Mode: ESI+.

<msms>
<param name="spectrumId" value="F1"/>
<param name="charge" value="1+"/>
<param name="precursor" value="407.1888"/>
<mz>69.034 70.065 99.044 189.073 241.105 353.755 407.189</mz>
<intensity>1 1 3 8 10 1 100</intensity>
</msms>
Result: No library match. No confident formula. Low-mass fragments fit 99.044 C5H7O2+, 70.065 C4H8N+, 69.034 C4H5O+. Elutes at 0.5 min.

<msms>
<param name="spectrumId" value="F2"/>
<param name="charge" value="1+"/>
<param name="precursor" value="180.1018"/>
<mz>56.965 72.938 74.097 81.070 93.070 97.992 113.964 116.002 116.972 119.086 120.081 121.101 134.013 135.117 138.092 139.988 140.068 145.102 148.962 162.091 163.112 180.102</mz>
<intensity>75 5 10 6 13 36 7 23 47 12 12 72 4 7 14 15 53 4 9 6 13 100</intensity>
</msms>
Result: Best ion formula, uncertain: C10H14NO2+. Some main peaks are unassigned, so the spectrum may be mixed. Elutes at 5.7 min.

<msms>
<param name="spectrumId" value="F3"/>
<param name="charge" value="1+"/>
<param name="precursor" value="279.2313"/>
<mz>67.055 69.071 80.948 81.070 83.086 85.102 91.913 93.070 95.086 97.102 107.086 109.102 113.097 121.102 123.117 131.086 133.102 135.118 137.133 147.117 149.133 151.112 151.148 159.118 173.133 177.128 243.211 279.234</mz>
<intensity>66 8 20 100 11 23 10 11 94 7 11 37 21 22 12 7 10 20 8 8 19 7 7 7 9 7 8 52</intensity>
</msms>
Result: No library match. Tentative formulas, best first: C18H31O2+ (77% of fragment height). Assuming C18H31O2+: assigned ions: 243.211 C18H27+, 177.128 C12H17O+, 151.148 C11H19+, 151.112 C10H15O+, 149.133 C11H17+, 147.117 C11H15+, 137.133 C10H17+, 135.118 C10H15+, 133.102 C10H13+, 131.086 C10H11+, 123.117 C9H15+, 121.102 C9H13+, 113.097 C7H13O+, 109.102 C8H13+, 107.086 C8H11+, 97.102 C7H13+, 95.086 C7H11+, 93.070 C7H9+, 85.102 C6H13+, 83.086 C6H11+, 81.070 C6H9+, 69.071 C5H9+, 67.055 C5H7+. Elutes at 4.5 min.

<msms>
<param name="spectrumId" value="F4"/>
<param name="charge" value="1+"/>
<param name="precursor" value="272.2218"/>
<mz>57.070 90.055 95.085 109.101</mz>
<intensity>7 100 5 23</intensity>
<annotation>"C4H9+" "C3H8NO2+" "C7H11+" "C8H13+"</annotation>
</msms>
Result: Likely 2-(dodecanoylamino)propanoic acid, CCCCCCCCCCCC(=O)NC(C)C(=O)O or a close isomer (C15H29NO3, [M+H]+). (p = 0.81). Elutes at 6.1 min.
Possible structures for C15H29NO3 [M+H]+ (probability): 2-(dodecanoylamino)propanoic acid, CCCCCCCCCCCC(=O)NC(C)C(=O)O 0.40; N-Dodecanoyl-N-methylglycine, CCCCCCCCCCCC(=O)N(C)CC(=O)O 0.17; other 0.43

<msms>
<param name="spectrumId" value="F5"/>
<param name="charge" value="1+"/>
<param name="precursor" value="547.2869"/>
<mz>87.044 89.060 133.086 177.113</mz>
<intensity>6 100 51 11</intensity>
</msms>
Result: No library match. Tentative formulas, best first: C28H44NaO9+ (61% of fragment height). Low-mass fragments fit 133.086 C6H13O3+, 89.060 C4H9O2+, 87.044 C4H7O2+. Elutes at 2.9 min.

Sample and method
Species: Rattus norvegicus
Instrument: Q Exactive
Preparation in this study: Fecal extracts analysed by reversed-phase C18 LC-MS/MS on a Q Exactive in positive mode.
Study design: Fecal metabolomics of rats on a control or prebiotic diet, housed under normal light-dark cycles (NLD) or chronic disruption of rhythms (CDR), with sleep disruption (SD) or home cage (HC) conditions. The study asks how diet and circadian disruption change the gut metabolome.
Material: feces
Treatment: prebiotic diet
Setting: chronic disruption of rhythms
Study: ONR Primary - Rat - fecal
